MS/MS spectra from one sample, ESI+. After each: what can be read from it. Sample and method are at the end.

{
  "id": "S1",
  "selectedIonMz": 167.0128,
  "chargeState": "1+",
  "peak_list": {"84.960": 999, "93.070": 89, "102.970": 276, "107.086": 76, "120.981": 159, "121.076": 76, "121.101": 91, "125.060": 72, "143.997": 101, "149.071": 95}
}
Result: Likely inorganic or metal-containing ion. RT 82 s.

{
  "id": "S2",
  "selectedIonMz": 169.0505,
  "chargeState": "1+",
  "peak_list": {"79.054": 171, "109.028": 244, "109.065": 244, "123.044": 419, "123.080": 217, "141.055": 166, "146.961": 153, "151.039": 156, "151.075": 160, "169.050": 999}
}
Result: Mass differences fit H2O to 151.039, CO to 141.055, CH2O2 to 123.044, C2H4O2 to 109.028. Low-mass fragments fit 141.055 C7H9O3+, 123.044 C7H7O2+, 109.065 C7H9O+, 109.028 C6H5O2+, 79.054 C6H7+. RT 81 s.

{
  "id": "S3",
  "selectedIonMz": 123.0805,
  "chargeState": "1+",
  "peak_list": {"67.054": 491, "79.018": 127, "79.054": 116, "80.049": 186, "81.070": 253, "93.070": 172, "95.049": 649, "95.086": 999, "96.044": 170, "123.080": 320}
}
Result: Likely formula C8H10O ([M+H]+, ion C8H11O+). RT 83 s.
Peaks:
  67.054 C5H7+ loss of C3H4O
  79.018 C5H3O+ loss of C3H8
  79.054 C6H7+ loss of C2H4O
  81.070 C6H9+ loss of C2H2O
  93.070 C7H9+ loss of CH2O
  95.049 C6H7O+ loss of C2H4
  95.086 C7H11+ loss of CO
  123.080 precursor

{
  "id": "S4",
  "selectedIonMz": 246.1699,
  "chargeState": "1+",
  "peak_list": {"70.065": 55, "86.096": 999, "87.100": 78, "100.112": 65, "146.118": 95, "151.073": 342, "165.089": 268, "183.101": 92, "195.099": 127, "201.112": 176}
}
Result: Ion formula C12H24NO4+; adduct and structure open. A better scan would help confirm this. RT 89 s.
Peaks:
  183.101 C10H15O3+ loss of C2H9NO
  201.112 C10H17O4+ loss of C2H7N

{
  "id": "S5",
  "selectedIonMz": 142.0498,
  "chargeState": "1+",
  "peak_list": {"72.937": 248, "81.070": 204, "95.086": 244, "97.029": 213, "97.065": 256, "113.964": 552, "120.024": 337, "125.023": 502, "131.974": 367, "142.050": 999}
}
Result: Ion formula C6H8NO3+; adduct and structure open. A better scan would help confirm this. RT 89 s.

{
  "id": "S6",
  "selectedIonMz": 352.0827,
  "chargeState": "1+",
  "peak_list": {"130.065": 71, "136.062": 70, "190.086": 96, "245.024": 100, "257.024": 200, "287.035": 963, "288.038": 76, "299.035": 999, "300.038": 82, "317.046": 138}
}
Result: [M+NH4]+ of C13H16Cl2N2O4; best candidate, uncertain: CC(=O)Nc1ccc(C(O)C(CO)NC(=O)C(Cl)Cl)cc1. Likely class: Benzene and substituted derivatives. RT 85 s.
Possible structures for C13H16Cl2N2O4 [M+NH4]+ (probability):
  CC(=O)Nc1ccc(C(O)C(CO)NC(=O)C(Cl)Cl)cc1 0.67
  CC(=O)Nc1cccc(C(O)C(CO)NC(=O)C(Cl)Cl)c1 (in silico) 0.03
  other 0.30
Peaks:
  130.065 C9H8N+
  190.086 C11H12NO2+ loss of C2H8Cl2N2O2
  245.024 C10H11Cl2N2O+ loss of C3H9NO3
  257.024 C11H11Cl2N2O+ loss of C2H9NO3
  287.035 C12H13Cl2N2O2+ loss of CH7NO2
  299.035 C13H13Cl2N2O2+ loss of 2 H2O + NH3
  317.046 C13H15Cl2N2O3+ loss of H2O + NH3

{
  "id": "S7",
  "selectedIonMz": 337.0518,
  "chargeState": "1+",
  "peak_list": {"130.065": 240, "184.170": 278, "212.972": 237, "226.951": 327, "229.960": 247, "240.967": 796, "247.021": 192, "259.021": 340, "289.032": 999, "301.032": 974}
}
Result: Likely metal adduct ion. RT 89 s.

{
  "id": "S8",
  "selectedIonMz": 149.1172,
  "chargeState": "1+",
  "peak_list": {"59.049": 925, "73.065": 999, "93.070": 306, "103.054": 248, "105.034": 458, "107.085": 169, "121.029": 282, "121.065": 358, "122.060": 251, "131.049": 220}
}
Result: Likely formula C7H16O3 ([M+H]+, ion C7H17O3+). RT 89 s.

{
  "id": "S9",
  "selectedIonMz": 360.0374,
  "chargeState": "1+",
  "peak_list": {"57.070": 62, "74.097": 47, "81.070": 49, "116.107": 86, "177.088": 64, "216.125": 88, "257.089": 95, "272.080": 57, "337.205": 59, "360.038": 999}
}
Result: Low-mass fragments fit 116.107 C6H14NO+, 81.070 C6H9+, 74.097 C4H12N+, 57.070 C4H9+. RT 81 s.

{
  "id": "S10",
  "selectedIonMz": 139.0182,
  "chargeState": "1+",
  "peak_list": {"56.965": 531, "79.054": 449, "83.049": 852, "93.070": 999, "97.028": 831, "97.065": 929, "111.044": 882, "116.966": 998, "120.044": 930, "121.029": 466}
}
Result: No annotation. RT 79 s.

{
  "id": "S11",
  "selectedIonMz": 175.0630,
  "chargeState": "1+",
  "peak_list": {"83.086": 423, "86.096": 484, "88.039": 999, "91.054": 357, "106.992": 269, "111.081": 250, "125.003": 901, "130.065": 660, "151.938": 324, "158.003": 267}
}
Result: Low-mass fragments fit 130.065 C9H8N+, 111.081 C7H11O+, 86.096 C5H12N+, 83.086 C6H11+. Often a marker: 130.065 (indole methylene), 86.096 (leucine or isoleucine immonium); isomers are possible. RT 81 s.

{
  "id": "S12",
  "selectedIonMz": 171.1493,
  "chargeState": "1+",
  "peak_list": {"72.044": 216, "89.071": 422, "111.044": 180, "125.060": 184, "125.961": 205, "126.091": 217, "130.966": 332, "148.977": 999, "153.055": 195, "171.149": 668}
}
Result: Best ion formula, uncertain: C9H19N2O+. Much of the strong signal is not assigned to this ion. RT 81 s.

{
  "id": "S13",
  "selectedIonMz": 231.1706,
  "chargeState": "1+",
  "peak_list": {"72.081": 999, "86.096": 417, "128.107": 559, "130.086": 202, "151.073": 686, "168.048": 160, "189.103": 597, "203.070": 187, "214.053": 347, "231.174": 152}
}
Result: Tentatively H-Ile-Val-OH, CCC(C)C(N)C(=O)NC(C(=O)O)C(C)C or a related isomer (C11H22N2O3, [M+H]+). Likely class: Carboxylic acids and derivatives. RT 80 s.
Peaks:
  72.081 C4H10N+ loss of C7H13NO3
  86.096 C5H12N+ loss of C6H11NO3
  128.107 C7H14NO+ loss of C4H9NO2
  130.086 C6H12NO2+ loss of C5H11NO

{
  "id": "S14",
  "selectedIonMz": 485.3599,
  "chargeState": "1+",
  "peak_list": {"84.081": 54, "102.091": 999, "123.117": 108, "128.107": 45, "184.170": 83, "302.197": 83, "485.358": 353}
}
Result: [M+H]+ of C26H48N2O6, probably CC1(C)CC(OC(=O)CCC(=O)OC2CC(C)(C)N(CCO)C(C)(C)C2)CC(C)(C)N1CCO. Likely class: Piperidines. RT 85 s.
Possible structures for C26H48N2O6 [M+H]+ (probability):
  CC1(C)CC(OC(=O)CCC(=O)OC2CC(C)(C)N(CCO)C(C)(C)C2)CC(C)(C)N1CCO 0.72
  CCON1C(C)(C)CC(OC(=O)CCC(=O)OC2CC(C)(C)N(OCC)C(C)(C)C2)CC1(C)C 0.04
  other 0.24
Peaks:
  84.081 C5H10N+ tetrahydropyridinium (piperidine type)
  102.091 C5H12NO+
  123.117 C9H15+
  128.107 C7H14NO+
  184.170 C11H22NO+
  302.197 C15H28NO5+ loss of C11H21NO
  485.358 precursor

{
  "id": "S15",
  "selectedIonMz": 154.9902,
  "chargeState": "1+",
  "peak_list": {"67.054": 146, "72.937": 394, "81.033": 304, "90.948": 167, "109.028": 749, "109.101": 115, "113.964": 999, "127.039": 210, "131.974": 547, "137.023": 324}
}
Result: Probably not a sample metabolite as such: iron adduct ion, FeC4H7N2O+. RT 86 s.

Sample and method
Organism: Alternaria
MS platform: Q Exactive
Study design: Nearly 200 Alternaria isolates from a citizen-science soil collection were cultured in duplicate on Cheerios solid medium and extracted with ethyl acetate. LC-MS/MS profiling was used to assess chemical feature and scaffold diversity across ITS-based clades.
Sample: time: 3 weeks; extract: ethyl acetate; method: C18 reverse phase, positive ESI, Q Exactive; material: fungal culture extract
Dataset: Chemical and Genetic Fungal Diversity
